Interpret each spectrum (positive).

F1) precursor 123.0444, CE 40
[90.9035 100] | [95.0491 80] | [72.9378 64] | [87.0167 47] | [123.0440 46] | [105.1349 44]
Ion formula probably C7H7O2+. Much of the strong signal is not assigned to this ion. Eluted at 276 s.

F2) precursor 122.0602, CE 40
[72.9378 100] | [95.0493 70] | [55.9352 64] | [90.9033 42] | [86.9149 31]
Ion formula probably C7H8NO+. Much of the strong signal is not assigned to this ion. The spectrum may be mixed. Eluted at 277 s.

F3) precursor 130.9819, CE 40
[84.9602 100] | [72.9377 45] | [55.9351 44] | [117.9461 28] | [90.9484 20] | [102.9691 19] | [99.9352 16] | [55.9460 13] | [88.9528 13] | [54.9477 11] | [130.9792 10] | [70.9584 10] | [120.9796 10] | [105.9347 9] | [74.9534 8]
Reads as inorganic or metal-containing ion. The spectrum may be mixed. Eluted at 278 s.

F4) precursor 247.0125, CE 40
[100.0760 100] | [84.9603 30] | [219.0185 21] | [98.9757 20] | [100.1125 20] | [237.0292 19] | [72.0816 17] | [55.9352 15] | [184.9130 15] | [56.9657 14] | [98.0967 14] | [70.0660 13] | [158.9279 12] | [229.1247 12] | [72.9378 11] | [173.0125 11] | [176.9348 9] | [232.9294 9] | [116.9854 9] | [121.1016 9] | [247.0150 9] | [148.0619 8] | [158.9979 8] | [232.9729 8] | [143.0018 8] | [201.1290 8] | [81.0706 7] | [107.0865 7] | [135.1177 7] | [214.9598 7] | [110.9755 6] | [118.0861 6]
Unassigned. The spectrum may be mixed. Eluted at 279 s.

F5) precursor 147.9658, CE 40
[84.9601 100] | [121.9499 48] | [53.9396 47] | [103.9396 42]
Reads as inorganic or metal-containing ion. The spectrum may be mixed. Eluted at 280 s.

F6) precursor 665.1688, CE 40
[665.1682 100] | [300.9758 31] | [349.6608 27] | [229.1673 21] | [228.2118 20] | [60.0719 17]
Ion formula probably C25H38KO18+. Another ion of the same compound would help confirm this. Eluted at 280 s.

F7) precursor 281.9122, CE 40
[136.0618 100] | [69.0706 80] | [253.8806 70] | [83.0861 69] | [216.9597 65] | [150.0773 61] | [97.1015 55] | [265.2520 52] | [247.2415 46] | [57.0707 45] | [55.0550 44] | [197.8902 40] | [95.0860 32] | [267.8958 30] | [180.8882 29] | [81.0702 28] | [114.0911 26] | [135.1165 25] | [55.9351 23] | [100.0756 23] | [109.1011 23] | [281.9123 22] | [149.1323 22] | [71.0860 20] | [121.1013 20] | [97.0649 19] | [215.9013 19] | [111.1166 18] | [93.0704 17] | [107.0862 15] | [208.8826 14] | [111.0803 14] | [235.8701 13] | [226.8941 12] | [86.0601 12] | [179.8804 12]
Losses from the precursor: C2H4 to 253.8806. By mass alone: 81.0702 C6H9+, 71.0860 C5H11+, 69.0706 C5H9+, 57.0707 C4H9+, 55.0550 C4H7+. The spectrum may be mixed. Eluted at 280 s.

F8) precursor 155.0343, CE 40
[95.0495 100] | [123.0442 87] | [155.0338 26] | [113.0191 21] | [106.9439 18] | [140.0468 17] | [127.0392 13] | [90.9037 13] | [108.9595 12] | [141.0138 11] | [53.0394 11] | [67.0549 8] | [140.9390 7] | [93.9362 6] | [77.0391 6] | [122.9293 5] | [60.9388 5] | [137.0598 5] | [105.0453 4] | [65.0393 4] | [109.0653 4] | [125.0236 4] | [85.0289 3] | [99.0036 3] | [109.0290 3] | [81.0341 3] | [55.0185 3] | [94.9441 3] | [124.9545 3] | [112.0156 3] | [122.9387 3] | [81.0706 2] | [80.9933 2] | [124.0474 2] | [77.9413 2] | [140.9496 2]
Ion C7H7O4+, likely [M+H]+ of C7H6O4; structure open. The spectrum may be mixed. Eluted at 282 s.

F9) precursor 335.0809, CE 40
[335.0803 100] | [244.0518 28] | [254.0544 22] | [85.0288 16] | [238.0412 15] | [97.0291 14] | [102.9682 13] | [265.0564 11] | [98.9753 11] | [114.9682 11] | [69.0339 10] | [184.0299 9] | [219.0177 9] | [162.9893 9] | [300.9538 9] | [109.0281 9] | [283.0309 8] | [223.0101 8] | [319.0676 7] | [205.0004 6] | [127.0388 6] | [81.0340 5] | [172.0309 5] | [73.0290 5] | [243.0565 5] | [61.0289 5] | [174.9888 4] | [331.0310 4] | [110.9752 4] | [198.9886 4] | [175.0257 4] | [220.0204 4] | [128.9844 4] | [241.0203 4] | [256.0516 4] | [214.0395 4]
By mass alone: 97.0291 C5H5O2+, 85.0288 C4H5O2+, 81.0340 C5H5O+, 73.0290 C3H5O2+, 69.0339 C4H5O+, 61.0289 C2H5O2+. The spectrum may be mixed. Eluted at 284 s.

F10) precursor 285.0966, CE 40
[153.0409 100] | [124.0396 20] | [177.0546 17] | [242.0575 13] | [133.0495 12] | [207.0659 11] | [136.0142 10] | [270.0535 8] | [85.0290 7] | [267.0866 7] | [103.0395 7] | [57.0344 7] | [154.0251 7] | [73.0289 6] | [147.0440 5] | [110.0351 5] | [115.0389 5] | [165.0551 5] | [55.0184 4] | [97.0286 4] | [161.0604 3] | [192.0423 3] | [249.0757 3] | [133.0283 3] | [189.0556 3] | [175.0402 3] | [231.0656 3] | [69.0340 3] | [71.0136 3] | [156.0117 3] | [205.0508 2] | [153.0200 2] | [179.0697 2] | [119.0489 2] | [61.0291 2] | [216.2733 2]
Composition C13H17O7+; not identified further. Possibly formed in the source. The spectrum may be mixed. Eluted at 285 s.

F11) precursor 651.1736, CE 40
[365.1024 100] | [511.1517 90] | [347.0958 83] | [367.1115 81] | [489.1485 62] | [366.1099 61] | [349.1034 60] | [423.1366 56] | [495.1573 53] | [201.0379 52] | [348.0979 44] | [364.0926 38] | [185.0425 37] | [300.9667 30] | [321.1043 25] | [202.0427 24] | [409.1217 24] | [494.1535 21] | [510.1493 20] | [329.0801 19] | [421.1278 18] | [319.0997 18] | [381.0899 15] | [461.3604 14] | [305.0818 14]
No annotation. The spectrum may be mixed. Eluted at 287 s.

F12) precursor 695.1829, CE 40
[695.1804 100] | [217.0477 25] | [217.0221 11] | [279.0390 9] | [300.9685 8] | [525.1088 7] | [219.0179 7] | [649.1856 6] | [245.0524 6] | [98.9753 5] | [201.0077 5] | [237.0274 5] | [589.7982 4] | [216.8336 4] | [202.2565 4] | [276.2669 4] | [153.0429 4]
Ion formula probably C26H40KO19+. Another ion of the same compound would help confirm this. Eluted at 287 s.

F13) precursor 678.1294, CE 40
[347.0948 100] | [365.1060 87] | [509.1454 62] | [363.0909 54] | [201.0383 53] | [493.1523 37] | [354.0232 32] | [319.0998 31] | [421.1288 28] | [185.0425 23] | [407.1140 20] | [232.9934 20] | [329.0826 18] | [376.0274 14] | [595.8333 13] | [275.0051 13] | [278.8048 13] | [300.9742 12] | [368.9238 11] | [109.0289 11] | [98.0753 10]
Losses from the precursor: C12H20O10 to 354.0232. By mass alone: 109.0289 C6H5O2+. Eluted at 287 s.

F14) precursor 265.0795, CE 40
[265.0797 100] C10H14N2NaO5+ precursor | [149.0322 42] C5H6N2NaO2+ | [122.0715 9] | [216.2392 5] | [139.0370 4] C5H8NaO3+ | [144.0479 2] | [84.9602 1] | [72.9375 1] | [81.0704 1] | [69.0340 1] | [69.0704 1] | [95.0857 1] | [208.8848 1] | [81.0448 1] | [84.0449 1] | [136.0424 1] | [237.0297 1] | [201.1284 1] | [110.9761 1] | [237.9102 1] | [247.1789 1] | [250.9655 1] | [175.0754 1] | [55.0547 1] | [102.9698 1] | [56.9657 1] | [226.0120 1] | [125.0068 1]
[M+Na]+ of C10H14N2O5, probably Thymidine, Cc1cn(C2CC(O)C(CO)O2)c(=O)[nH]c1=O. Likely class: Pyrimidine nucleosides. Eluted at 287 s.
Possible structures for C10H14N2O5 [M+Na]+ (probability): Thymidine, Cc1cn(C2CC(O)C(CO)O2)c(=O)[nH]c1=O 0.74 | not listed 0.26

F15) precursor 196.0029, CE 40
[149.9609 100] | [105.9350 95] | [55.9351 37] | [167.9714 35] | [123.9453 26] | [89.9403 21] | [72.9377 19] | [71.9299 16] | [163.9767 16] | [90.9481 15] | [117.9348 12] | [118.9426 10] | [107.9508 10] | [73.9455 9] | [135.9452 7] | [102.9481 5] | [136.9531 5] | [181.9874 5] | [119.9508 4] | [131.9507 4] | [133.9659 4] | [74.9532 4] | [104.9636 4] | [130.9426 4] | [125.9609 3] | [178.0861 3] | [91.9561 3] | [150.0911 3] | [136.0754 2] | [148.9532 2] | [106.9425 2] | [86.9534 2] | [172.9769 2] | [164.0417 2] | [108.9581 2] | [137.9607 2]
Reads as inorganic or metal-containing ion. Eluted at 288 s.

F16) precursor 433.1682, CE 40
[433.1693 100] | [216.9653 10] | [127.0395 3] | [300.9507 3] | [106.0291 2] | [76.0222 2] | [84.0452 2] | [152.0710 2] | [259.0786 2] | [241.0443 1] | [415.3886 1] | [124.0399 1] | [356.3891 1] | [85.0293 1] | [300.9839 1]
By mass alone: 152.0710 C8H10NO2+, 127.0395 C6H7O3+, 124.0399 C6H6NO2+, 85.0293 C4H5O2+, 84.0452 C4H6NO+. Eluted at 292 s.

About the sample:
Species: Triticum aestivum
MS platform: Thermo Q Exactive HF-X Orbitrap
Extract: 80% methanol
Material: grain
Method: positive polarity, C18
Strain: Zhengmai 7698
This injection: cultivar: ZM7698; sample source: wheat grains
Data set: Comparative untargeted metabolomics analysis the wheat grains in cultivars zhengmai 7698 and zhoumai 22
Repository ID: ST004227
